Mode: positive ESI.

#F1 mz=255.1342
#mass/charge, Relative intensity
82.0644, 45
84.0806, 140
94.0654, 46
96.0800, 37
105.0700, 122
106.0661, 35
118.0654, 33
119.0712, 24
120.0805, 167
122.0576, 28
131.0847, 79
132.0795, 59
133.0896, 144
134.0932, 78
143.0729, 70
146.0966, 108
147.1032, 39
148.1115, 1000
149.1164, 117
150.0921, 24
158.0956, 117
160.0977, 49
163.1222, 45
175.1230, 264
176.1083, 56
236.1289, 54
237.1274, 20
Likely formula C12H18N2O4 ([M+H]+, ion C12H19N2O4+). Confidence 0.89. Observed at 1.1 min.
Chance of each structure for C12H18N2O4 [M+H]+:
- pyrraline, NC(CCCCn1c(C=O)ccc1CO)C(=O)O (30%)
- other (70%)
Peak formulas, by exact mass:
- 175.1230 = C11H15N2+
- 163.1222 = C10H15N2+
- 160.0977 = C7H14NO3+
- 158.0956 = C11H12N+
- 148.1115 = C10H14N+
- 146.0966 = C10H12N+
- 131.0847 = C10H11+
- 120.0805 = C8H10N+
- 105.0700 = C8H9+
- 94.0654 = C6H8N+
- 84.0806 = C5H10N+
- 82.0644 = C5H8N+

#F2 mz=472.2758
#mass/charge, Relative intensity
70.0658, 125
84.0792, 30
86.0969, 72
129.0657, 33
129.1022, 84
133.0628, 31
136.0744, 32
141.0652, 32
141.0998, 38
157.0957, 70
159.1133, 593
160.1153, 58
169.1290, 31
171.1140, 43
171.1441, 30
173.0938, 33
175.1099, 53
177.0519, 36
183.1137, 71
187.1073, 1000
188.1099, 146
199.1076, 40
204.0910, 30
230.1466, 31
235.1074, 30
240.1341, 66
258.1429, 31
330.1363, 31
Best ion formula, uncertain: C21H38N5O7+. Confidence 0.53. Observed at 2.7 min.
Peak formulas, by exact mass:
- 240.1341 = C11H18N3O3+
- 199.1076 = C9H15N2O3+
- 187.1073 = C8H15N2O3+
- 183.1137 = C9H15N2O2+
- 159.1133 = C7H15N2O2+
- 129.1022 = C6H13N2O+
- 86.0969 = C5H12N+
- 70.0658 = C4H8N+

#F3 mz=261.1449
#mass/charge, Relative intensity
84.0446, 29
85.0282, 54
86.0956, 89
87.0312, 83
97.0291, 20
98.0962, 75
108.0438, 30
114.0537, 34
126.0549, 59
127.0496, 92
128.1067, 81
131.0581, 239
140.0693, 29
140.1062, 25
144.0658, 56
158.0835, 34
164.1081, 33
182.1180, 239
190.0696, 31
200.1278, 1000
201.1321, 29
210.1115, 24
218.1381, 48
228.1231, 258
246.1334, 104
Best ion formula, uncertain: C11H21N2O5+. Confidence 0.86. Observed at 0.5 min.
Peak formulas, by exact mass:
- 218.1381 = C10H20NO4+
- 200.1278 = C10H18NO3+
- 182.1180 = C10H16NO2+
- 144.0658 = C6H10NO3+
- 128.1067 = C7H14NO+
- 127.0496 = C5H7N2O2+
- 126.0549 = C6H8NO2+
- 98.0962 = C6H12N+
- 86.0956 = C5H12N+
- 85.0282 = C4H5O2+

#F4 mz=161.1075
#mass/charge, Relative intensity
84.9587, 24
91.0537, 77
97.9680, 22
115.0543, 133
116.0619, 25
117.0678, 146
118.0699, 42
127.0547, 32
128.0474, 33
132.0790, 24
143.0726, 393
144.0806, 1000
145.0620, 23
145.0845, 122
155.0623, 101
Likely Tryptamine, NCCc1c[nH]c2ccccc12 (C10H12N2, [M+H]+). Confidence 0.83. Observed at 1.6 min.
Chance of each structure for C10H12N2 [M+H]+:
- Tryptamine, NCCc1c[nH]c2ccccc12 (83%)
- other (17%)
Peak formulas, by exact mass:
- 144.0806 = C10H10N+
- 143.0726 = C10H9N+•
- 115.0543 = C9H7+
- 91.0537 = C7H7+

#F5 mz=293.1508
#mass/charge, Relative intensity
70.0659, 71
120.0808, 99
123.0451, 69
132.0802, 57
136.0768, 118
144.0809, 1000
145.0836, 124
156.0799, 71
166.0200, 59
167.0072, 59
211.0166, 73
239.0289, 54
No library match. No formula scored well. Small ions: 144.0809 C10H10N+, 132.0802 C9H10N+, 120.0808 C8H10N+. Observed at 2.2 min.

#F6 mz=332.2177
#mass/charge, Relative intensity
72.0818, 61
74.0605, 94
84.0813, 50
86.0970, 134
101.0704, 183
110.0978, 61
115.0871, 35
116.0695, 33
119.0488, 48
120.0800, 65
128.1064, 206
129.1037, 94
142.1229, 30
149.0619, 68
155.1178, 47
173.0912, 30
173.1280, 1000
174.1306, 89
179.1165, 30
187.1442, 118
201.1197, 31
Likely formula C15H29N3O5 ([M+H]+, ion C15H30N3O5+). Likely class: Carboxylic acids and derivatives. Confidence 0.99. Observed at 2.7 min.
Chance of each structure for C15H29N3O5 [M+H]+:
- Thr-Val-Ile, CCC(C)C(NC(=O)C(NC(=O)C(N)C(C)O)C(C)C)C(=O)O (19%)
- Thr-Val-Leu, CC(C)CC(NC(=O)C(NC(=O)C(N)C(C)O)C(C)C)C(=O)O (17%)
- other (64%)
Peak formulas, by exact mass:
- 187.1442 = C9H19N2O2+
- 173.1280 = C8H17N2O2+
- 155.1178 = C8H15N2O+
- 128.1064 = C7H14NO+
- 120.0800 = C8H10N+
- 119.0488 = C8H7O+
- 101.0704 = C4H9N2O+
- 86.0970 = C5H12N+
- 84.0813 = C5H10N+
- 74.0605 = C3H8NO+

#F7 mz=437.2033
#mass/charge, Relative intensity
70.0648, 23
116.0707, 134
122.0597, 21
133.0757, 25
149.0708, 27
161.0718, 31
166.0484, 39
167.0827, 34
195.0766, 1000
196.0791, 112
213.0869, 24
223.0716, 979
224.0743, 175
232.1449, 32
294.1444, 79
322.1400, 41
Best ion formula, uncertain: C20H29N4O7+. Confidence 0.58. Observed at 2.7 min.
Peak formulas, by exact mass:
- 322.1400 = C15H20N3O5+
- 294.1444 = C14H20N3O4+
- 223.0716 = C10H11N2O4+
- 195.0766 = C9H11N2O3+
- 116.0707 = C5H10NO2+

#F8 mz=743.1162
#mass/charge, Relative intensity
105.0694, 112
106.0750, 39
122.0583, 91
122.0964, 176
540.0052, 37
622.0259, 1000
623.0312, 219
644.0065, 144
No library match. No formula scored well. Small ions: 122.0964 C8H12N+, 105.0694 C8H9+. Observed at 0.9 min.

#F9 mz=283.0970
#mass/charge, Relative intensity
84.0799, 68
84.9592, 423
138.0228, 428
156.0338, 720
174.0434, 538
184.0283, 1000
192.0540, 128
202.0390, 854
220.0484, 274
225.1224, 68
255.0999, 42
Reads as calcium adduct ion (CaC11H19N2O4+). Confidence 0.78. Observed at 0.7 min.

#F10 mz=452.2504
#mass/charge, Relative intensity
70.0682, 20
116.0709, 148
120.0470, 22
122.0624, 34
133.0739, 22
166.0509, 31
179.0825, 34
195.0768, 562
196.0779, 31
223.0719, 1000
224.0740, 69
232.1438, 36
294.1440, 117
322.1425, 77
Best ion formula, uncertain: C21H34N5O6+. Another ion of the same compound would help confirm this. Confidence 0.58. Observed at 2.5 min.
Peak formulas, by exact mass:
- 294.1440 = C14H20N3O4+
- 223.0719 = C10H11N2O4+
- 195.0768 = C9H11N2O3+
- 116.0709 = C5H10NO2+

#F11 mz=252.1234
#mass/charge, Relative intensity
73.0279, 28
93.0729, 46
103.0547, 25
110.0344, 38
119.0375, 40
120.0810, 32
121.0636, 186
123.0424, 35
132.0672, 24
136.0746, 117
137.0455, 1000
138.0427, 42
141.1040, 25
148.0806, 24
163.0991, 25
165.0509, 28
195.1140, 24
Composition C13H18NO4+; not identified further. Another ion of the same compound would help confirm this. Much of the strong signal is not assigned to this ion. Observed at 0.5 min.

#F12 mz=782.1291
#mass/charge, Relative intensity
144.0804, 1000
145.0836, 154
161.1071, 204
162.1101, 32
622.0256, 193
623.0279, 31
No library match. No formula scored well. Small ions: 161.1071 C10H13N2+, 144.0804 C10H10N+. Observed at 1.6 min.

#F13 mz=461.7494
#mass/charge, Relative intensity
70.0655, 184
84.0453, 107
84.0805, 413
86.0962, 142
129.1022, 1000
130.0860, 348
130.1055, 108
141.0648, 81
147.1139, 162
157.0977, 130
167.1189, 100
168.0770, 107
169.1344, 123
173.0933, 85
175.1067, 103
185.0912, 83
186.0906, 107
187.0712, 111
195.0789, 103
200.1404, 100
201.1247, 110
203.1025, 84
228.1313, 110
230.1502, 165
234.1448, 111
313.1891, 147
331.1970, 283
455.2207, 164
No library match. No formula scored well. Small ions: 157.0977 C7H13N2O2+, 130.0860 C6H12NO2+, 129.1022 C6H13N2O+, 86.0962 C5H12N+, 84.0805 C5H10N+, 70.0655 C4H8N+. Observed at 2.6 min.

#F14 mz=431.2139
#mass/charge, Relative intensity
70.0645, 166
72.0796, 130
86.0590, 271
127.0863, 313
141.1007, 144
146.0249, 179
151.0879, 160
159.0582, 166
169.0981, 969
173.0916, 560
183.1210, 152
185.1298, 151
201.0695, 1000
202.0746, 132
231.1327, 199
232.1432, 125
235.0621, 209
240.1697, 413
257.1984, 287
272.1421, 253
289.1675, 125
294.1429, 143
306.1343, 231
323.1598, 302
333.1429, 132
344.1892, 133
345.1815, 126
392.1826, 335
Likely formula C18H30N4O8 ([M+H]+, ion C18H31N4O8+). This scan alone may not settle the call. Confidence 0.80. Observed at 0.5 min.
Chance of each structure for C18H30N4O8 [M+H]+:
- CC(C)C(NC(=O)C1CC(O)CN1C(=O)C1CC(O)CN1C(=O)C(N)CO)C(=O)O (in silico) (13%)
- other (87%)
Peak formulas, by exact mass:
- 333.1429 = C14H23NO8+•
- 323.1598 = C16H23N2O5+
- 306.1343 = C16H20NO5+
- 289.1675 = C17H23NO3+•
- 240.1697 = C12H22N3O2+
- 235.0621 = C13H7N4O+
- 201.0695 = C16H9+
- 173.0916 = C7H13N2O3+
- 127.0863 = C6H11N2O+
- 70.0645 = C4H8N+

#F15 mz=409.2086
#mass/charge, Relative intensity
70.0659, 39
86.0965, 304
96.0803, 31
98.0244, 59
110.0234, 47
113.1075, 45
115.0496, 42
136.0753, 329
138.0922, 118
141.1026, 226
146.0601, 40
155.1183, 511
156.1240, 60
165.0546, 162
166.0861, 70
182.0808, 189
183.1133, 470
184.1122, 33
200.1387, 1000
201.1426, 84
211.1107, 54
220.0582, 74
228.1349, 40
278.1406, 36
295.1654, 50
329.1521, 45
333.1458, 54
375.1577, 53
Tentatively Asn-Leu-Tyr, CC(C)CC(NC(=O)C(N)CC(N)=O)C(=O)NC(Cc1ccc(O)cc1)C(=O)O or a related isomer (C19H28N4O6, [M+H]+). Confidence 0.52. Observed at 2.8 min.
Chance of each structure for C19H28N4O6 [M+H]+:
- Asn-Leu-Tyr, CC(C)CC(NC(=O)C(N)CC(N)=O)C(=O)NC(Cc1ccc(O)cc1)C(=O)O (42%)
- Asn-Ile-Tyr, CCC(C)C(NC(=O)C(N)CC(N)=O)C(=O)NC(Cc1ccc(O)cc1)C(=O)O (10%)
- other (48%)
Peak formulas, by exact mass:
- 295.1654 = C15H23N2O4+
- 211.1107 = C15H15O+
- 200.1387 = C9H18N3O2+
- 183.1133 = C9H15N2O2+
- 182.0808 = C9H12NO3+
- 166.0861 = C9H12NO2+
- 165.0546 = C9H9O3+
- 155.1183 = C8H15N2O+
- 141.1026 = C7H13N2O+
- 138.0922 = C8H12NO+
- 136.0753 = C8H10NO+
- 115.0496 = C4H7N2O2+
- 113.1075 = C6H13N2+
- 110.0234 = C5H4NO2+
- 98.0244 = C4H4NO2+
- 86.0965 = C5H12N+

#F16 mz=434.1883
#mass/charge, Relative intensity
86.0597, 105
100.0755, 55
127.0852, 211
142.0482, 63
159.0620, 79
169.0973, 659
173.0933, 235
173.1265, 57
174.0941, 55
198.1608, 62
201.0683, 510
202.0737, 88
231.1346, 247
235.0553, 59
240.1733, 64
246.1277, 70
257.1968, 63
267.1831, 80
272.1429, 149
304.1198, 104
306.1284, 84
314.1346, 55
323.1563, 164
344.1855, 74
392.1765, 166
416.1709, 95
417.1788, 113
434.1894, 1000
Likely formula C17H31N5O4S2 ([M+H]+, ion C17H32N5O4S2+). This scan alone may not settle the call. Confidence 0.73. Observed at 0.5 min.
Peak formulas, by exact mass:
- 434.1894 = precursor
- 323.1563 = C12H27N4O2S2+
- 314.1346 = C14H24N3OS2+
- 304.1198 = C11H20N4O4S+•
- 272.1429 = C12H22N3O2S+
- 267.1831 = C15H25NO3+•
- 257.1968 = C12H25N4O2+
- 246.1277 = C10H20N3O2S+
- 231.1346 = C10H19N2O4+
- 201.0683 = C8H13N2O2S+
- 198.1608 = C10H20N3O+
- 169.0973 = C8H13N2O2+
- 100.0755 = C5H10NO+
- 86.0597 = C4H8NO+

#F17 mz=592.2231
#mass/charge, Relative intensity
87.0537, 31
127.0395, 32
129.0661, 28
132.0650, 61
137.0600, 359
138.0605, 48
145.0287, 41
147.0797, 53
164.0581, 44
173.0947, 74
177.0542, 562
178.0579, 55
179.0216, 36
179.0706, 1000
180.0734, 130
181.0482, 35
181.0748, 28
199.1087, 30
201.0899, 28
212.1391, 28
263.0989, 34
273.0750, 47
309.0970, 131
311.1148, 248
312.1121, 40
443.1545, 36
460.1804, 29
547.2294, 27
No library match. No formula scored well. Small ions: 137.0600 C8H9O2+, 132.0650 C5H10NO3+. Observed at 2.8 min.

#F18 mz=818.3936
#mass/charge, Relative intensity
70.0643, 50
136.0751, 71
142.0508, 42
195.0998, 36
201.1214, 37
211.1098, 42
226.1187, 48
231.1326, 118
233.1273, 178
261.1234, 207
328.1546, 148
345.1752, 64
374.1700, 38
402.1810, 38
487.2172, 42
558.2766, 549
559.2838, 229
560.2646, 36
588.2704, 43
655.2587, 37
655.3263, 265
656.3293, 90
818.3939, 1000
Best ion formula, uncertain: C38H56N7O13+. Confidence 0.64. Observed at 2.8 min.
Peak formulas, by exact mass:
- 818.3939 = precursor
- 560.2646 = C33H38NO7+
- 558.2766 = C24H40N5O10+
- 402.1810 = C24H24N3O3+
- 374.1700 = C19H24N3O5+
- 345.1752 = C13H29O10+
- 261.1234 = C14H17N2O3+
- 226.1187 = C10H16N3O3+
- 142.0508 = C6H8NO3+
- 136.0751 = C8H10NO+
- 70.0643 = C4H8N+

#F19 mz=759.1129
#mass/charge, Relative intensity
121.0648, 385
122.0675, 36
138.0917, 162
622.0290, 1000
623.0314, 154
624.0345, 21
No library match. No formula scored well. Small ions: 138.0917 C8H12NO+, 121.0648 C8H9O+. Observed at 0.4 min.

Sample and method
Species: Acinonyx jubatus
MS platform: maXis
Study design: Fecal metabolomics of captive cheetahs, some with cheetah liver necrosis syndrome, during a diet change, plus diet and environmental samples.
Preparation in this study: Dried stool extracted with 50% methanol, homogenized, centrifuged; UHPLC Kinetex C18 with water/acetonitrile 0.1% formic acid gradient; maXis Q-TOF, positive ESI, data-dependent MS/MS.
Health: unhealthy (liver necrosis syndrome or other condition)
Material: feces
Treatment: Special Beef diet
Project: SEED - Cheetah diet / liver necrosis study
Tags: cheetah, liver, diet, food, fecal
Repository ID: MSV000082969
